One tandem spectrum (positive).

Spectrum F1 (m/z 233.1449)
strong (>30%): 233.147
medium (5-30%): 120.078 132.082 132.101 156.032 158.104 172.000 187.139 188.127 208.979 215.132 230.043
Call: Mass differences fit H2O to 215.132, CH2O2 to 187.139. Eluted at 0.9 min.

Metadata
Species: Homo sapiens
Instrument: maXis
Preparation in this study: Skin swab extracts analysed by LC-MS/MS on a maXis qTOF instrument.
Material: skin swab extract
Title: skin swabs
Tags: skin swabs, lesions
